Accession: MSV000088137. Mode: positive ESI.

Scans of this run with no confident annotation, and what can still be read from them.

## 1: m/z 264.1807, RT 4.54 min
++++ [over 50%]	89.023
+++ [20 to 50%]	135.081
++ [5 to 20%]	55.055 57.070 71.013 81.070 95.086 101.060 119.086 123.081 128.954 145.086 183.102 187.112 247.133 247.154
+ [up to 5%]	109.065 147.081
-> [M+NH4]+ of C12H22O5; best candidate, uncertain: dibutyl (s)-malate, CCCCOC(=O)CC(O)C(=O)OCCCC.
Fragment ions: m/z 247.154 C12H23O5+ | m/z 183.102 C10H15O3+ | m/z 147.081 C10H11O+ | m/z 145.086 C7H13O3+ | m/z 135.081 C9H11O+ | m/z 123.081 C8H11O+ | m/z 119.086 C9H11+ | m/z 109.065 C7H9O+ | m/z 101.060 C5H9O2+ | m/z 95.086 C7H11+ | m/z 89.023 C3H5O3+ | m/z 81.070 C6H9+ | m/z 71.013 C3H3O2+ | m/z 57.070 C4H9+ | m/z 55.055 C4H7+
Chance of each structure for C12H22O5 [M+NH4]+: dibutyl (s)-malate, CCCCOC(=O)CC(O)C(=O)OCCCC 0.67 | other 0.33

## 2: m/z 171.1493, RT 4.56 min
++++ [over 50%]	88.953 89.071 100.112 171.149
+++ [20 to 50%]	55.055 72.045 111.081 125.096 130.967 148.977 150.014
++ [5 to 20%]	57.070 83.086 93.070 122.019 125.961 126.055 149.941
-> C9H19N2O+; most likely C9H18N2O as [M+H]+. No structure assigned.
Fragment ions: m/z 171.149 C9H19N2O+ (precursor) | m/z 125.096 C8H13O+ | m/z 111.081 C7H11O+ | m/z 100.112 C6H14N+ | m/z 93.070 C7H9+ | m/z 89.071 C3H9N2O+ | m/z 83.086 C6H11+ | m/z 72.045 C3H6NO+ | m/z 57.070 C4H9+ | m/z 55.055 C4H7+

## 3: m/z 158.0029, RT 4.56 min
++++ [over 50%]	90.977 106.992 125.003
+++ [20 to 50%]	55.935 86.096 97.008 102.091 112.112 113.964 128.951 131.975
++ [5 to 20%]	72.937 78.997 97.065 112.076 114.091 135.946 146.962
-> No confident match or formula.

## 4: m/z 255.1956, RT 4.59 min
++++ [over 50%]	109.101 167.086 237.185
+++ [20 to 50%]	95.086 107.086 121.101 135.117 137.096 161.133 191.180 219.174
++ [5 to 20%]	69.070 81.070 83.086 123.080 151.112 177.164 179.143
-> Composition C15H27O3+; not identified further.
Fragment ions: m/z 237.185 C15H25O2+ | m/z 219.174 C15H23O+ | m/z 191.180 C14H23+ | m/z 179.143 C12H19O+ | m/z 177.164 C13H21+ | m/z 161.133 C12H17+ | m/z 151.112 C10H15O+ | m/z 137.096 C9H13O+ | m/z 135.117 C10H15+ | m/z 123.080 C8H11O+ | m/z 121.101 C9H13+ | m/z 109.101 C8H13+ | m/z 107.086 C8H11+ | m/z 95.086 C7H11+ | m/z 83.086 C6H11+ | m/z 81.070 C6H9+ | m/z 69.070 C5H9+

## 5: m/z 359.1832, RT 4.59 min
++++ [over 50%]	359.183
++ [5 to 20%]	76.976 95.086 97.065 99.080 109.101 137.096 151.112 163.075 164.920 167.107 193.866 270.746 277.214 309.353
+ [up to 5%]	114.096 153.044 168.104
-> Tentative composition C19H28NaO5+.

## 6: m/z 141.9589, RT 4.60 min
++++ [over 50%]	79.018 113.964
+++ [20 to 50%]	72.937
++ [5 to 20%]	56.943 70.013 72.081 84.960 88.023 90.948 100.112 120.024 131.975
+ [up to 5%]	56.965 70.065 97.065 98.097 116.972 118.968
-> Probably not a sample metabolite as such: iron adduct ion, FeC3H4NO2+.

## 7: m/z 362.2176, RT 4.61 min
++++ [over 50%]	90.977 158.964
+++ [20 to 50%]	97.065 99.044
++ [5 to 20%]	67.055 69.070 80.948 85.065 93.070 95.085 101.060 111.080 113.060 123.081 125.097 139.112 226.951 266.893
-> Composition C17H32NO7+; not identified further. A better scan would help confirm this. Much of the strong signal is not assigned to this ion.

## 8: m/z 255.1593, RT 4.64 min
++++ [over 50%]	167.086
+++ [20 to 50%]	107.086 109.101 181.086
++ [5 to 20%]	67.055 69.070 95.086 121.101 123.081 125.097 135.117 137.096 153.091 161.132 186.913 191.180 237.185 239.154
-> C14H23O4+; most likely C14H22O4 as [M+H]+. No structure assigned.
Fragment ions: m/z 181.086 C10H13O3+ | m/z 167.086 C13H11+ | m/z 161.132 C12H17+ | m/z 153.091 C9H13O2+ | m/z 137.096 C9H13O+ | m/z 135.117 C10H15+ | m/z 125.097 C8H13O+ | m/z 123.081 C8H11O+ | m/z 121.101 C9H13+ | m/z 109.101 C8H13+ | m/z 107.086 C8H11+ | m/z 95.086 C7H11+ | m/z 69.070 C5H9+ | m/z 67.055 C5H7+

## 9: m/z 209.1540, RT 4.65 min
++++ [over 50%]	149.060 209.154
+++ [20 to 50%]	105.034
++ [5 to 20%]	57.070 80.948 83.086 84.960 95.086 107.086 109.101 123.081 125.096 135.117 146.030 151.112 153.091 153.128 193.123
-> Precursor loses C4H8 to 153.091. Low-mass fragments fit 153.128 C10H17O+, 151.112 C10H15O+, 135.117 C10H15+, 125.096 C8H13O+, 123.081 C8H11O+, 109.101 C8H13+, 107.086 C8H11+, 95.086 C7H11+, 83.086 C6H11+, 57.070 C4H9+.

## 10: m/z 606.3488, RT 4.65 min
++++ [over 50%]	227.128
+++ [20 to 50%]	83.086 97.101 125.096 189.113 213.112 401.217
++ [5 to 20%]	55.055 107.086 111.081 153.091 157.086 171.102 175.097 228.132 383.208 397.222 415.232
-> Tentative composition C29H52NO12+.
Fragment ions: m/z 415.232 C21H35O8+ | m/z 401.217 C20H33O8+ | m/z 397.222 C21H33O7+ | m/z 383.208 C20H31O7+ | m/z 227.128 C12H19O4+ | m/z 213.112 C11H17O4+ | m/z 189.113 C9H17O4+ | m/z 175.097 C8H15O4+ | m/z 171.102 C9H15O3+ | m/z 157.086 C8H13O3+ | m/z 153.091 C9H13O2+ | m/z 125.096 C8H13O+ | m/z 111.081 C7H11O+ | m/z 107.086 C8H11+ | m/z 97.101 C7H13+ | m/z 83.086 C6H11+ | m/z 55.055 C4H7+

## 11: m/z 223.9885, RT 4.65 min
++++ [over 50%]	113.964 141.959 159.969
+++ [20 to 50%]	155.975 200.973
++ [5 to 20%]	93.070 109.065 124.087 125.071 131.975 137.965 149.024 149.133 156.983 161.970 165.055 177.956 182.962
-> Reads as inorganic or metal-containing ion.

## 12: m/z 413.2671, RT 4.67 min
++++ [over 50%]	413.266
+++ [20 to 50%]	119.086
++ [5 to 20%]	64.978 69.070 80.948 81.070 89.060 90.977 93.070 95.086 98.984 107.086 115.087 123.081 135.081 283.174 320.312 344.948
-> Low-mass fragments fit 135.081 C9H11O+, 123.081 C8H11O+, 119.086 C9H11+, 115.087 C5H11N2O+, 107.086 C8H11+, 95.086 C7H11+, 93.070 C7H9+, 89.060 C4H9O2+, 81.070 C6H9+, 69.070 C5H9+.

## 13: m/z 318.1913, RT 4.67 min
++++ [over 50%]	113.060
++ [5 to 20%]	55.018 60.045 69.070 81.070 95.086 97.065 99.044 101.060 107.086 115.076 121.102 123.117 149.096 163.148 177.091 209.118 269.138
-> Tentative composition C15H28NO6+.
Fragment ions: m/z 269.138 C14H21O5+ | m/z 209.118 C12H17O3+ | m/z 163.148 C12H19+ | m/z 149.096 C10H13O+ | m/z 123.117 C9H15+ | m/z 121.102 C9H13+ | m/z 115.076 C6H11O2+ | m/z 113.060 C6H9O2+ | m/z 107.086 C8H11+ | m/z 101.060 C5H9O2+ | m/z 99.044 C5H7O2+ | m/z 97.065 C6H9O+ | m/z 95.086 C7H11+ | m/z 81.070 C6H9+ | m/z 69.070 C5H9+ | m/z 60.045 C2H6NO+ | m/z 55.018 C3H3O+

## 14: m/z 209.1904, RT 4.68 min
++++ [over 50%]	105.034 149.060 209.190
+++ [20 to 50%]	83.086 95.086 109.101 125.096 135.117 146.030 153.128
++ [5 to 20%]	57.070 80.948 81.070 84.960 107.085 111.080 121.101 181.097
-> Precursor loses C4H8 to 153.128. Low-mass fragments fit 153.128 C10H17O+, 135.117 C10H15+, 125.096 C8H13O+, 121.101 C9H13+, 111.080 C7H11O+, 109.101 C8H13+, 107.085 C8H11+, 95.086 C7H11+, 83.086 C6H11+, 81.070 C6H9+, 57.070 C4H9+.

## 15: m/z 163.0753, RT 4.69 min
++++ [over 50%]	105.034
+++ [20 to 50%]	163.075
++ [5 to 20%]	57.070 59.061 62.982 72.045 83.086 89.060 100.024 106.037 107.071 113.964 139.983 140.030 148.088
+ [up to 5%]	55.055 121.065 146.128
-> C10H11O2+; most likely C10H10O2 as [M+H]+. No structure assigned.
Fragment ions: m/z 163.075 C10H11O2+ (precursor) | m/z 121.065 C8H9O+ | m/z 105.034 C7H5O+ | m/z 55.055 C4H7+
Chance of each structure for C10H10O2 [M+H]+: 3-oxatricyclo[5.2.1.01,5]dec-8-en-2-ylidenemethanone, O=C=C1OCC2CC3C=CC12C3 0.19 | Benzoylacetone, CC(=O)CC(=O)c1ccccc1 0.13 | 3-methyl-2,4-benzodioxepine, CC1OC=c2ccccc2=CO1 0.10 | Allyl benzoate, C=CCOC(=O)c1ccccc1 0.09 | other 0.49

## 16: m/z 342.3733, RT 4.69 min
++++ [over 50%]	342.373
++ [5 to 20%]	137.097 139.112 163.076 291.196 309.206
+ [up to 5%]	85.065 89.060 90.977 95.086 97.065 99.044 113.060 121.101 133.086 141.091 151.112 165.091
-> Tentative composition C22H48NO+. This spectrum alone may not be enough to confirm it.

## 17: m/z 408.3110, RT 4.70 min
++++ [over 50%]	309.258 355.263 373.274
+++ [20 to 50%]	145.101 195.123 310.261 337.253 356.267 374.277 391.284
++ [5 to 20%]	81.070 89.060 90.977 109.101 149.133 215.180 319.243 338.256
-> [M+NH4]+ of C24H38O4; best candidate, uncertain: 12-Ketolithocholic acid, CC(CCC(=O)O)C1CCC2C3CCC4CC(O)CCC4(C)C3CC(=O)C12C. Likely class: Steroids and steroid derivatives.
Fragment ions: m/z 391.284 C24H39O4+ | m/z 373.274 C24H37O3+ | m/z 355.263 C24H35O2+ | m/z 337.253 C24H33O+ | m/z 319.243 C24H31+ | m/z 309.258 C23H33+ | m/z 215.180 C16H23+ | m/z 149.133 C11H17+ | m/z 145.101 C11H13+ | m/z 109.101 C8H13+ | m/z 81.070 C6H9+
Chance of each structure for C24H38O4 [M+NH4]+: 12-Ketolithocholic acid, CC(CCC(=O)O)C1CCC2C3CCC4CC(O)CCC4(C)C3CC(=O)C12C 0.57 | 7beta-Hydroxy-12-oxo-5beta-cholan-24-oic Acid, CC(CCC(=O)O)C1CCC2C3C(O)CC4CCCCC4(C)C3CC(=O)C12C 0.07 | 3a,7k-chenodeoxy-cholic-acid, CC(CCC(=O)O)C1CCC2C3C(=O)CC4CC(O)CCC4(C)C3CCC12C 0.06 | other 0.30

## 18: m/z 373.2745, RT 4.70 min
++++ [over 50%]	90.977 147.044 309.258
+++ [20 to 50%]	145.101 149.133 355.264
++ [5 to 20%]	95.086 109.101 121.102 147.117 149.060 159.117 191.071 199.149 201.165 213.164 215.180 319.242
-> Composition C24H37O3+; not identified further. Likely class: Steroids and steroid derivatives.
Fragment ions: m/z 355.264 C24H35O2+ | m/z 319.242 C24H31+ | m/z 309.258 C23H33+ | m/z 215.180 C16H23+ | m/z 213.164 C16H21+ | m/z 201.165 C15H21+ | m/z 199.149 C15H19+ | m/z 191.071 C11H11O3+ | m/z 159.117 C12H15+ | m/z 149.133 C11H17+ | m/z 149.060 C9H9O2+ | m/z 147.117 C11H15+ | m/z 147.044 C9H7O2+ | m/z 145.101 C11H13+ | m/z 121.102 C9H13+ | m/z 109.101 C8H13+ | m/z 95.086 C7H11+
Chance of each structure: CC(CCC(=O)O)C1CCC2C3CCC4CC=CCC4(C)C3CC(=O)C12C as [M+H]+ (in silico) 0.06 | 12-Ketolithocholic acid, CC(CCC(=O)O)C1CCC2C3CCC4CC(O)CCC4(C)C3CC(=O)C12C as [M+H-H2O]+ 0.04 | other 0.90

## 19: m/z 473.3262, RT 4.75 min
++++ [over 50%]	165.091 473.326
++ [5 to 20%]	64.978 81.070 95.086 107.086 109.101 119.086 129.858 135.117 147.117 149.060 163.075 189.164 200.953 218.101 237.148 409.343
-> Tentative composition C29H45O5+.
Fragment ions: m/z 473.326 C29H45O5+ (precursor) | m/z 237.148 C14H21O3+ | m/z 189.164 C14H21+ | m/z 165.091 C10H13O2+ | m/z 163.075 C10H11O2+ | m/z 149.060 C9H9O2+ | m/z 147.117 C11H15+ | m/z 135.117 C10H15+ | m/z 119.086 C9H11+ | m/z 109.101 C8H13+ | m/z 107.086 C8H11+ | m/z 95.086 C7H11+ | m/z 81.070 C6H9+

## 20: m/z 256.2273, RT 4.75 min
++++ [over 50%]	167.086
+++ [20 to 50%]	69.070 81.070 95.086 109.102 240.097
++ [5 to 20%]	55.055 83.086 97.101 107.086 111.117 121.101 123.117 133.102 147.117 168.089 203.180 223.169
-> Tentative composition C15H30NO2+. This ion alone may not settle the call.
Fragment ions: m/z 203.180 C15H23+ | m/z 133.102 C10H13+ | m/z 123.117 C9H15+ | m/z 121.101 C9H13+ | m/z 111.117 C8H15+ | m/z 109.102 C8H13+ | m/z 107.086 C8H11+ | m/z 97.101 C7H13+ | m/z 95.086 C7H11+ | m/z 83.086 C6H11+ | m/z 81.070 C6H9+ | m/z 69.070 C5H9+ | m/z 55.055 C4H7+

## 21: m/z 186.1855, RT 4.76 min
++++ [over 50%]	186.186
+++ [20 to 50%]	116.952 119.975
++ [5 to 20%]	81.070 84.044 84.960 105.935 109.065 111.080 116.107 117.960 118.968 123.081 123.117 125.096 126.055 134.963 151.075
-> Tentative composition C11H24NO+.

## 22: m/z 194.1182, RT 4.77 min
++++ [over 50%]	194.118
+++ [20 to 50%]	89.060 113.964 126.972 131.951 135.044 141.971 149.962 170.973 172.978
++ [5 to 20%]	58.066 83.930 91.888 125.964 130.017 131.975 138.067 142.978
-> Tentative composition C11H16NO2+. A better scan would help confirm this. Much of the strong signal is not assigned to this ion.

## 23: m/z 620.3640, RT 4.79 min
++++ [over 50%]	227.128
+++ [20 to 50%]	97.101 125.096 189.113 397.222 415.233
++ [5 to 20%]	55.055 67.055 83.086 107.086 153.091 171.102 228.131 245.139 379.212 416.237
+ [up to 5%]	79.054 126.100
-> Tentative composition C30H54NO12+.
Fragment ions: m/z 415.233 C21H35O8+ | m/z 397.222 C21H33O7+ | m/z 245.139 C12H21O5+ | m/z 227.128 C12H19O4+ | m/z 189.113 C9H17O4+ | m/z 171.102 C9H15O3+ | m/z 153.091 C9H13O2+ | m/z 125.096 C8H13O+ | m/z 107.086 C8H11+ | m/z 97.101 C7H13+ | m/z 83.086 C6H11+ | m/z 79.054 C6H7+ | m/z 67.055 C5H7+ | m/z 55.055 C4H7+

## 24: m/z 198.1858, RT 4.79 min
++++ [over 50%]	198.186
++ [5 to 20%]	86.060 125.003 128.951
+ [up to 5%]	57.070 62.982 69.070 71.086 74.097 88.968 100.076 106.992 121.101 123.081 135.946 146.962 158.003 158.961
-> Composition C12H24NO+; not identified further. A better scan would help confirm this.

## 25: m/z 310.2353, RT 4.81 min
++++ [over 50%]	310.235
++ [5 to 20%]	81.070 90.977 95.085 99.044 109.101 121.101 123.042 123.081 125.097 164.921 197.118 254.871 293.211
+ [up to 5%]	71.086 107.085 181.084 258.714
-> Composition C16H33NNaO3+; not identified further. This ion alone may not settle the call.
Fragment ions: m/z 310.235 C16H33NNaO3+ (precursor) | m/z 181.084 C8H14NaO3+ | m/z 125.097 C8H13O+ | m/z 123.081 C8H11O+ | m/z 123.042 C5H8NaO2+ | m/z 121.101 C9H13+ | m/z 109.101 C8H13+ | m/z 107.085 C8H11+ | m/z 99.044 C5H7O2+ | m/z 95.085 C7H11+ | m/z 81.070 C6H9+ | m/z 71.086 C5H11+
